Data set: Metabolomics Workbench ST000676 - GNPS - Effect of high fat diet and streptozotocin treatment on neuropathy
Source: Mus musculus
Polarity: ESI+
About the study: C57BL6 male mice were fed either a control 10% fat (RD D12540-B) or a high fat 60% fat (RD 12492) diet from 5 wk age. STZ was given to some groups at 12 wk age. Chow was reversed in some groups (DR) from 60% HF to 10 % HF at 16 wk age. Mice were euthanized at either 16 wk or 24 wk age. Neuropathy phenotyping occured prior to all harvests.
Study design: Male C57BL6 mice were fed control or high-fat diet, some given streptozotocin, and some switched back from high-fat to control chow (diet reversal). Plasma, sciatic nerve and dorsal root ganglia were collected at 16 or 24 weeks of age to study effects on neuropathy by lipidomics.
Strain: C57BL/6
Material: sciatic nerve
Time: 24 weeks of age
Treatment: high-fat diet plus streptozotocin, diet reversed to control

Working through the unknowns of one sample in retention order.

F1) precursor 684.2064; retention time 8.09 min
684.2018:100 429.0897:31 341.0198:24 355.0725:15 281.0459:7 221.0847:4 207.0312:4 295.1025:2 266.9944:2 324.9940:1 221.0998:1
Reads as siloxane background ion.

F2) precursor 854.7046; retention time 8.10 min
692.6518:100[C44H86NO4+] 674.6425:67[C44H84NO3+] 795.5339:45 836.6963:36[C50H94NO8+ (loss of H2O)] 656.6336:17[C44H82NO2+] 184.0737:17[C9H12O4+•] 162.9553:3 397.3673:3 819.7068:3 264.2670:2
Ion C50H96NO9+, likely [M+H]+ of C50H95NO9; structure open. A better scan would help confirm this.

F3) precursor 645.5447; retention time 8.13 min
645.5427:100[C41H73O5+ precursor] 341.3047:27[C21H41O3+] 287.2365:14[C20H31O+] 627.5322:10[C41H71O4+ (loss of H2O)] 269.2266:5[C20H29+] 361.2735:4[C23H37O3+] 203.1781:3[C15H23+] 264.2688:1 259.2418:1[C19H31+] 189.1635:1[C14H21+] 245.2267:1 265.2708:1 175.1477:1 185.1316:1
Ion formula probably C41H73O5+.

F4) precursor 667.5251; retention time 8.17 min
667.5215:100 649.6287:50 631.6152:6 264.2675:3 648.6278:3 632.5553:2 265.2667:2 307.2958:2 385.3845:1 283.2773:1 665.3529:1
The ion is C41H72NaO5+. This ion alone may not settle the call.

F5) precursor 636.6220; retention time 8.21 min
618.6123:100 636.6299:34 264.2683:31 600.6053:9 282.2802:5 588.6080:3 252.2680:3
The ion is C41H82NO3+.

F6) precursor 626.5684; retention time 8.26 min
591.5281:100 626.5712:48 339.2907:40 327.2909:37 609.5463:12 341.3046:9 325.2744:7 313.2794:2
The ion is C38H76NO5+.

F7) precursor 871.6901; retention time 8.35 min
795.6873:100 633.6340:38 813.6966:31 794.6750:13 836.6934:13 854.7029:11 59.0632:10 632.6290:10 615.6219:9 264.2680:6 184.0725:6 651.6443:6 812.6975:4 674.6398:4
Probably PC 42:2, C50H96NO8P, as [M+H]+. The selected precursor is its M+1 isotope peak.

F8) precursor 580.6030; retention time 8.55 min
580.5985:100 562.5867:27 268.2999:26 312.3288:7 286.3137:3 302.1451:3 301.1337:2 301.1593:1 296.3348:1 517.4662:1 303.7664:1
Ion formula probably C38H78NO2+. A better scan would help confirm this.

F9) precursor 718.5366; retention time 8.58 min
718.5370:100[C39H77NO8P+ precursor] 339.2875:89[C21H39O3+] 282.2787:86[C18H36NO+] 603.5313:20 577.5173:17[C37H69O4+] 700.5215:7 184.0715:4 308.2955:3 313.2770:3 283.2798:3 547.4809:2
Ion C39H77NO8P+, likely [M+H]+ of C39H76NO8P; structure open. Likely class: Glycerophospholipids.
Structure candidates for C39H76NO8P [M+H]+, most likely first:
CCCCCCCCC=CCCCCCCCC(=O)OCC(O)COP(=O)(O)OCCNC(=O)CCCCCCCCCCCCCCC (30%)
CCCCCCCCCCCCC=COCC(COP(=O)(O)OCCNC(=O)CCCCCCCCCCCCCCC)OC(=O)CCC (4%)
none of these (66%)

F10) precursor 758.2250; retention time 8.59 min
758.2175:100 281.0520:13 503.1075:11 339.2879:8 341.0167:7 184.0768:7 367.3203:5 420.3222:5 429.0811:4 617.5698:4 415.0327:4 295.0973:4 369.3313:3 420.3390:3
Reads as siloxane background ion. A better scan would help confirm this.

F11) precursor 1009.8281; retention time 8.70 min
992.8049:100[C59H111NO8P+ (loss of NH3)] 308.2950:42[C20H38NO+] 1009.8292:33[C59H114N2O8P+ precursor] 587.5394:30 726.5433:9[C41H77NO7P+] 306.2790:7[C20H36NO+] 310.3108:6[C20H40NO+] 589.5522:5 585.5199:3 907.6060:2 894.6934:2
Ion formula probably C59H114N2O8P+.
Structure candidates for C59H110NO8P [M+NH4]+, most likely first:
CCCCCC=CCC=CCCCCCCCC(=O)OC(COCCCCCCCCC=CCCCCCCCC)COP(=O)(O)OCCNC(=O)CCCCCCCC=CCCCCCCCC (26%)
none of these (74%)

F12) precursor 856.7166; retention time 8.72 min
838.7098:100[C50H96NO8+ (loss of H2O)] 676.6570:38[C44H86NO3+] 658.6479:30[C44H84NO2+] 184.0732:19[C9H12O4+•] 845.6775:12 264.2684:8[C18H34N+] 844.6750:7 846.6826:6 646.6459:5[C43H84NO2+] 694.6676:5[C44H88NO4+] 660.6622:3 715.6498:2
Tentatively the lipid HexCer 44:1;O3 (C50H97NO9, [M+H]+).

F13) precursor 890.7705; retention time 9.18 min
890.7753:100[C55H104NO7+ precursor] 855.7405:91[C55H99O6+ (loss of H2O + NH3)] 601.5157:41[C39H69O4+] 573.4874:40[C37H65O4+] 575.5005:35[C37H67O4+] 873.7521:21[C55H101O7+ (loss of NH3)] 599.5032:13 837.7324:5[C55H97O5+ (loss of 2 H2O + NH3)] 832.6813:4 577.5157:4[C37H69O4+] 591.4897:3 617.5135:3 705.6678:2
Ion formula probably C55H104NO7+.

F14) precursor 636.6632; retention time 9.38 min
636.6635:100[C42H86NO2+ precursor] 618.6523:24[C42H84NO+ (loss of H2O)] 268.2996:16[C18H38N+] 368.3879:6[C24H50NO+] 286.3101:3[C18H40NO+] 619.6392:1 618.5669:1 618.5858:1
Tentatively N-[(2S,3R)-3-hydroxyoctadecan-2-yl]tetracosanamide, CCCCCCCCCCCCCCCCCCCCCCCC(=O)NC(C)C(O)CCCCCCCCCCCCCCC or a related isomer (C42H85NO2, [M+H]+).
Structure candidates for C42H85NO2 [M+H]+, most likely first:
N-[(2S,3R)-3-hydroxyoctadecan-2-yl]tetracosanamide, CCCCCCCCCCCCCCCCCCCCCCCC(=O)NC(C)C(O)CCCCCCCCCCCCCCC (53%)
N-(1-hydroxyoctadecan-2-yl)tetracosanamide, CCCCCCCCCCCCCCCCCCCCCCCC(=O)NC(CO)CCCCCCCCCCCCCCCC (5%)
none of these (42%)

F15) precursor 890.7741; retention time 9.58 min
591.4979:100[C37H67O5+] 617.5129:86[C39H69O5+] 873.7472:43 577.5190:43[C37H69O4+] 886.7235:39 872.7072:29 575.5038:25[C37H67O4+] 545.4576:23[C35H61O4+] 603.5319:19[C39H71O4+] 619.5266:16[C39H71O5+] 184.0743:14[C12H10NO+] 593.5049:9 571.4750:7 593.5287:5
Ion formula probably C55H104NO7+.

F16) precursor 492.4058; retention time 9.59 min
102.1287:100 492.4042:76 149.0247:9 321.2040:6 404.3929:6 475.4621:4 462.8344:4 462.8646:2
Ion formula probably C30H54NO4+. A better scan would help confirm this.

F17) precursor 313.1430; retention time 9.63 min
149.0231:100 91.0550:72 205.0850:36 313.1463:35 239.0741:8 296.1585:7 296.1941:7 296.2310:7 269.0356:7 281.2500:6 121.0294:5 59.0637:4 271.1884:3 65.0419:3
Formula candidates: C19H21O4+ 0.87. If right, neutral C19H20O4, [M+H]+. Under C19H21O4+: main product ions: 205.0850 C12H13O3+, 149.0231 C8H5O3+, 91.0550 C7H7+. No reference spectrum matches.

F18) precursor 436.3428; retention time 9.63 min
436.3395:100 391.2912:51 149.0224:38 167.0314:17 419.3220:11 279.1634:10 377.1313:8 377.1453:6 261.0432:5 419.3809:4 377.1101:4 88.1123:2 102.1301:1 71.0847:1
Ion formula probably C26H46NO4+. A better scan would help confirm this.

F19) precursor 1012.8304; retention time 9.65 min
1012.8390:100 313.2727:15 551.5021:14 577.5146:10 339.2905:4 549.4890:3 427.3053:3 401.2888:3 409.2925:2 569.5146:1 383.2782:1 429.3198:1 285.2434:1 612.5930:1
Formula: undetermined. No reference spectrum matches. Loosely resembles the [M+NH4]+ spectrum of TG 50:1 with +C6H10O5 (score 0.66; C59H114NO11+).

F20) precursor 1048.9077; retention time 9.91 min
1030.8986:100[C64H120NO8+ (loss of H2O)] 1048.9100:44[C64H122NO9+ precursor] 604.6016:13[C40H78NO2+] 630.6180:8[C42H80NO2+] 586.5899:7[C40H76NO+] 264.2685:6[C18H34N+] 612.6058:3 622.6126:2
Ion formula probably C64H122NO9+.

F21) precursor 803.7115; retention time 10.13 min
803.7086:100[C51H95O6+ precursor] 549.4848:27[C35H65O4+] 547.4722:15[C35H63O4+] 575.5057:9[C37H67O4+] 521.4509:6 523.4778:5 184.0741:2 785.6830:2 521.4774:2 662.6273:2 413.2622:1 603.5527:1[C36H75O6+] 577.5212:1[C37H69O4+] 785.7169:1
Ion formula probably C51H95O6+.

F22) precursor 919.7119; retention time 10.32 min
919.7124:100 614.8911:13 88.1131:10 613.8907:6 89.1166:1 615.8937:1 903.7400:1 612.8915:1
The ion is C57H100KO6+. This ion alone may not settle the call.

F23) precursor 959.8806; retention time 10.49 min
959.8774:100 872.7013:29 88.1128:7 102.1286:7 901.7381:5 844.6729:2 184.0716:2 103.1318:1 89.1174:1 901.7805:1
Ion formula probably C61H116NO6+. The selected precursor is its M+1 isotope peak.

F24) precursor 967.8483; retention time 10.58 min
967.8391:100[C61H111N2O6+ precursor] 882.7531:26[C56H100NO6+ (loss of C5H11N)] 885.7462:10 882.7894:6[C57H104NO5+ (loss of C4H7NO)] 907.7479:5 909.7820:5[C58H103NO6+•] 907.7972:4[C59H105NO5+•] 59.0629:4 931.7263:3 907.7182:3 866.7792:3[C60H100NO2+] 603.5182:2 931.7437:2 617.5493:2
Ion formula probably C61H111N2O6+. This ion alone may not settle the call.

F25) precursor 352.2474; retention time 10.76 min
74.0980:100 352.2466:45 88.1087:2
Ion formula probably C20H34NO4+. A better scan would help confirm this.

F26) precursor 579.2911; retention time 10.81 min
301.1392:100[C16H22NaO4+] 579.2896:19[C32H44NaO8+ precursor]
Ion formula probably C32H44NaO8+. A better scan would help confirm this.

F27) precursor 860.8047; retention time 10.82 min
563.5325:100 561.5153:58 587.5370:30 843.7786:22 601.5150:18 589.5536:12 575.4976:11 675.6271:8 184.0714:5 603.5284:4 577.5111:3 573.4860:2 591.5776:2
Ion formula probably C55H106NO5+. A better scan would help confirm this.

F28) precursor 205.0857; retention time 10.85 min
149.0234:100[C8H5O3+ (loss of C4H8)] 205.0864:13[C12H13O3+ precursor] 163.9683:10 169.9642:9 127.9536:6 186.9930:6 121.0252:5 93.0326:3 128.9592:3 170.9728:3
[M+H-H2O]+ of C12H14O4; probably Monobutyl phthalate, CCCCOC(=O)c1ccccc1C(=O)O or a near isomer. Likely class: Benzene and substituted derivatives.
Structure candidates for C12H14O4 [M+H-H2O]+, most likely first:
Monobutyl phthalate, CCCCOC(=O)c1ccccc1C(=O)O (40%)
none of these (60%)

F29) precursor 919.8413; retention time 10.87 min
919.8452:100[C57H111N2O6+ precursor] 620.5663:21 604.5361:11 619.5626:11 603.5312:7 632.5707:4 592.5352:3 591.5334:2 618.5491:2 606.5543:2 631.5659:2[C41H75O4+] 909.7892:1 916.9057:1 902.8116:1
Ion formula probably C57H111N2O6+. This ion alone may not settle the call.
